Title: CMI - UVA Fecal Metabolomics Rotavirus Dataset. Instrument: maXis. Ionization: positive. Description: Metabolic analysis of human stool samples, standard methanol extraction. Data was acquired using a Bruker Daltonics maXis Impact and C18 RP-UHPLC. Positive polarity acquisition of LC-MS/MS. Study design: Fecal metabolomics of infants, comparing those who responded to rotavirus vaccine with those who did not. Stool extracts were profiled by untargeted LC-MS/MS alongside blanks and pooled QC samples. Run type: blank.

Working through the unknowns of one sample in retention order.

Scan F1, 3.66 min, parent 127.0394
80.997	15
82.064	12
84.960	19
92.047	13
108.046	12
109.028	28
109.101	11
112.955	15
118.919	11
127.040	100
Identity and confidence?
Composition C6H7O3+; not identified further.

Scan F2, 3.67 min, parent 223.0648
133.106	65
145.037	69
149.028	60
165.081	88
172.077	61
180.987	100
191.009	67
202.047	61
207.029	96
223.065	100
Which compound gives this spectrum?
Unassigned.

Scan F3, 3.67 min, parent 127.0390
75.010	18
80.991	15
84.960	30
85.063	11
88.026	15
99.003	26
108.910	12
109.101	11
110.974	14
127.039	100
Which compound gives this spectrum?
Composition C6H7O3+; not identified further. A better scan would help confirm this. Much of the strong signal is not assigned to this ion.

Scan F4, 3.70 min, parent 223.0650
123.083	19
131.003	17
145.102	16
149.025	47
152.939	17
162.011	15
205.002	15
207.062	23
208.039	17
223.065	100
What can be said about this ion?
Fragments with one fitting formula: 145.102 C11H13+.

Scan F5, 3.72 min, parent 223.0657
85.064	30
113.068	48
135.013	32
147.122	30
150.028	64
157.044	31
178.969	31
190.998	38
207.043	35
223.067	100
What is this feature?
No confident match or formula.

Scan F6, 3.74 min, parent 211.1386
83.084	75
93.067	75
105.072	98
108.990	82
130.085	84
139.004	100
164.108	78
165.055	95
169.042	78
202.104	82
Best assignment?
No confident match or formula.

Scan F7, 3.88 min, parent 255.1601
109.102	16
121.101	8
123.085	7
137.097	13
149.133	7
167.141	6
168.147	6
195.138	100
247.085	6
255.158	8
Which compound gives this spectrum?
Ion formula probably C14H23O4+. Estimated probability 0.89.
Peaks:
  109.102 = C8H13+
  121.101 = C9H13+
  137.097 = C9H13O+
  149.133 = C11H17+
  195.138 = C12H19O2+ (C2H4O2 lost)
  255.158 = C14H23O4+ (precursor)

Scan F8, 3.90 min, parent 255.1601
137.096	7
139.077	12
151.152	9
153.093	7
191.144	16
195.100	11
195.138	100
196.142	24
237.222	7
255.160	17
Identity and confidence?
Ion C14H23O4+, likely [M+H]+ of C14H22O4; structure open. Estimated probability 0.77.
Peaks:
  137.096 = C9H13O+
  191.144 = C13H19O+ (CH2O2 + H2O lost)
  195.138 = C12H19O2+ (C2H4O2 lost)
  255.160 = C14H23O4+ (precursor)

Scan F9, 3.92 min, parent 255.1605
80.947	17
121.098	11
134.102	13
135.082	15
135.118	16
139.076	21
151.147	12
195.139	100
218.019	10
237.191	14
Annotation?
Ion formula probably C14H23O4+. Estimated probability 0.73.
Peaks:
  139.076 = C8H11O2+
  195.139 = C12H19O2+ (C2H4O2 lost)

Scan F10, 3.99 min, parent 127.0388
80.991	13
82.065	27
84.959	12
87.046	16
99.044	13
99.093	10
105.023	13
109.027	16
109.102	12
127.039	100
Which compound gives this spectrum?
Ion formula probably C6H7O3+. May be an in-source fragment.

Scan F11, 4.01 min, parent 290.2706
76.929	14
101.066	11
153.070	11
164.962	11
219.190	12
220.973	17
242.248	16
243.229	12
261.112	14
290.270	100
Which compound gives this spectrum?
Ion formula probably C16H36NO3+. A better scan would help confirm this.

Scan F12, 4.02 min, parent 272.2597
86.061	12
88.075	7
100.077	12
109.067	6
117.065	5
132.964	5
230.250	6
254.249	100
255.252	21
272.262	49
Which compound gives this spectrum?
Ion formula probably C16H34NO2+. A better scan would help confirm this. Estimated probability 0.80.
Peaks:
  86.061 = C4H8NO+
  88.075 = C4H10NO+
  254.249 = C16H32NO+ (H2O lost)
  272.262 = C16H34NO2+ (precursor)

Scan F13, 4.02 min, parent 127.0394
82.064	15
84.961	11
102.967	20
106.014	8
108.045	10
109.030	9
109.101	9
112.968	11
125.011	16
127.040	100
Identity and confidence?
Ion formula probably C6H7O3+.

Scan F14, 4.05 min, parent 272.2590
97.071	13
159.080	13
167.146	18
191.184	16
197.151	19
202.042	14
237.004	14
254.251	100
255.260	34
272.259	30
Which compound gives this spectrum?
Ion formula probably C16H34NO2+. Much of the strong signal is not assigned to this ion.

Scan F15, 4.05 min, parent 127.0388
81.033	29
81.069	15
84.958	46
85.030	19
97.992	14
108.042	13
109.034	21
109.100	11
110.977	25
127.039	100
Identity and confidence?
Ion formula probably C6H7O3+. May be an in-source fragment.
